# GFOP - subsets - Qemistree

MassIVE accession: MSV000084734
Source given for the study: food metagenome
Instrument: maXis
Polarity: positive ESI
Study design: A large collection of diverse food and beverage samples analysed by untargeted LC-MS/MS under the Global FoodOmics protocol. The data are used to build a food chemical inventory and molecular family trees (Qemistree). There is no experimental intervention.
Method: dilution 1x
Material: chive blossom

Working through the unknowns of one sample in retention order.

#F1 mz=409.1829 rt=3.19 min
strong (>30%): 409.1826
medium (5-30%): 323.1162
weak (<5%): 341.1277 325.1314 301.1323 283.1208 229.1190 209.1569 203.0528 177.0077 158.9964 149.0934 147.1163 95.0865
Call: Best ion formula, uncertain: C19H30NaO8+. This scan alone may not settle the call.

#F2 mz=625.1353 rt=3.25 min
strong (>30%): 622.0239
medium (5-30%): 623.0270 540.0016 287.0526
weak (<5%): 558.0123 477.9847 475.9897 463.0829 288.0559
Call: C27H29O17+; most likely C27H28O17 as [M+H]+. No structure assigned. Much of the strong signal is not assigned to this ion.

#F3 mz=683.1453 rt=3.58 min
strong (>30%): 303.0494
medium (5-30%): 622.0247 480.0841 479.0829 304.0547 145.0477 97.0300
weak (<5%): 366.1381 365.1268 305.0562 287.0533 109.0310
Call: C29H31O19+; most likely C29H30O19 as [M+H]+. No structure assigned. Likely class: Flavonoids.
Fragment ions: 303.0494 C15H11O7+ | 479.0829 C21H19O13+

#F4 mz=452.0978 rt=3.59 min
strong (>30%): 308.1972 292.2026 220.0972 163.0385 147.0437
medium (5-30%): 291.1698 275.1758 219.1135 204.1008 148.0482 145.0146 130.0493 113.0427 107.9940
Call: By mass alone: 130.0493 C5H8NO3+. No formula scored well. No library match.

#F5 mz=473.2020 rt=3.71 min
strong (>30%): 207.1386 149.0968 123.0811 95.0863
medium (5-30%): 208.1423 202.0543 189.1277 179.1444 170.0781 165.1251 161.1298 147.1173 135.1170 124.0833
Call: C22H33O11+; most likely C22H32O11 as [M+H]+. No structure assigned.
Fragment ions: 95.0863 C7H11+ | 123.0811 C8H11O+ | 135.1170 C10H15+ | 147.1173 C11H15+ | 149.0968 C10H13O+ | 189.1277 C13H17O+ | 207.1386 C13H19O2+

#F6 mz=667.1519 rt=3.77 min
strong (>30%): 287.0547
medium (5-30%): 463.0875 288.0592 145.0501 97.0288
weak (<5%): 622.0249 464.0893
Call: [M+H]+ of C29H30O18; a weak lead is Luteolin 7-O-(2-apiosyl-6-malonyl)-glucoside, O=C(O)CC(=O)OCC1OC(Oc2cc(O)c3c(=O)cc(-c4ccc(O)c(O)c4)oc3c2)C(OC2OCC(O)(CO)C2O)C(O)C1O or something close to it. Likely class: Flavonoids.
Fragment ions: 97.0288 C5H5O2+ | 145.0501 C6H9O4+ | 287.0547 C15H11O6+ | 463.0875 C21H19O12+
Candidates, with the chance of each: 0.32 Luteolin 7-O-(2-apiosyl-6-malonyl)-glucoside, O=C(O)CC(=O)OCC1OC(Oc2cc(O)c3c(=O)cc(-c4ccc(O)c(O)c4)oc3c2)C(OC2OCC(O)(CO)C2O)C(O)C1O as [M+H]+ | 0.08 Cyanidin 3-(6''-malonylsambubioside), O=C(O)CC(=O)OCC1OC(Oc2cc3c(O)cc(O)cc3[o+]c2-c2ccc(O)c(O)c2)C(OC2OCC(O)C(O)C2O)C(O)C1O as [M]+ | 0.60 something else

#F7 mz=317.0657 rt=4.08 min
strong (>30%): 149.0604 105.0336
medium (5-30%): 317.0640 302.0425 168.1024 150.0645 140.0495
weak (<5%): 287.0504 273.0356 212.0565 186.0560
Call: Best ion formula, uncertain: C16H13O7+.
Fragment ions: 105.0336 C7H5O+ | 149.0604 C9H9O2+ | 317.0640 C16H13O7+ (precursor)

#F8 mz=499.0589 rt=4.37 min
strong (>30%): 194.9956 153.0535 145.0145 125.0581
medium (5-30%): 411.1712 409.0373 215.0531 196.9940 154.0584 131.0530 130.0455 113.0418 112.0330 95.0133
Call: By mass alone: 95.0133 C5H3O2+. No formula scored well. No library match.

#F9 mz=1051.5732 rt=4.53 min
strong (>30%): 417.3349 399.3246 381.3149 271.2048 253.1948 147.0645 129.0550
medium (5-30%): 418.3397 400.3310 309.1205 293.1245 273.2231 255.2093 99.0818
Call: C51H87O22+; most likely C51H86O22 as [M+H]+. No structure assigned.
Fragment ions: 129.0550 C6H9O3+ | 147.0645 C6H11O4+ | 253.1948 C19H25+ | 271.2048 C19H27O+ | 293.1245 C12H21O8+ | 381.3149 C27H41O+ | 399.3246 C27H43O2+ | 417.3349 C27H45O3+

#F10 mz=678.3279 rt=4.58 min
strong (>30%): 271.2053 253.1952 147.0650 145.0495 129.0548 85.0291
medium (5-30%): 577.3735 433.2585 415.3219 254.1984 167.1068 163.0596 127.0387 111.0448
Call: By mass alone: 129.0548 C6H9O3+, 111.0448 C6H7O2+, 85.0291 C4H5O2+. Candidate ion formulas, none certain: C38H48NO10+ (score 0.29, explains 87%). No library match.

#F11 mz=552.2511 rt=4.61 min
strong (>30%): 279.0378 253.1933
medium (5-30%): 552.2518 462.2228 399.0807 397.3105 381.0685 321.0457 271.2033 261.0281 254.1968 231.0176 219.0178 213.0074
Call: No formula scored well. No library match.

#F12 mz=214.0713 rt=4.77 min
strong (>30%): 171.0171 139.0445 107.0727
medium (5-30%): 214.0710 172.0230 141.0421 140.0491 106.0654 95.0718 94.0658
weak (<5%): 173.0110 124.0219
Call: Candidate ion formulas, none certain: C10H16NS2+ (score 0.60, explains 70%). If right, neutral C10H15NS2, [M+H]+. Under C10H16NS2+: fragment formulas: 124.0219 C6H6NS+, 106.0654 C7H8N+, 94.0658 C6H8N+. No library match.

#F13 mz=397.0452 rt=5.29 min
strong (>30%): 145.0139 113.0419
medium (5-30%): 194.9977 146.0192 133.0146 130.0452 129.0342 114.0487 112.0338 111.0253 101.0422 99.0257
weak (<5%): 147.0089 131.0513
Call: Candidate ion formulas, none certain: C14H13N4O8S+ (score 0.59, explains 89%). If right, neutral C14H12N4O8S, [M+H]+. Under C14H13N4O8S+: fragment formulas: 129.0342 C9H5O+, 113.0419 C6H9S+, 111.0253 C6H7S+, 99.0257 C5H7S+. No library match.

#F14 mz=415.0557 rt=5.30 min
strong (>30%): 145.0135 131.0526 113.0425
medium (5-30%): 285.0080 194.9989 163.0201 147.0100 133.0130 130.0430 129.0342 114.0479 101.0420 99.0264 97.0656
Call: By mass alone: 145.0135 C5H5O5+, 97.0656 C6H9O+. No formula scored well. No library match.

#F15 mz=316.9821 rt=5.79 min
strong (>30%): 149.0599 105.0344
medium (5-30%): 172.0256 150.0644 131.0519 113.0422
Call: No formula scored well. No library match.
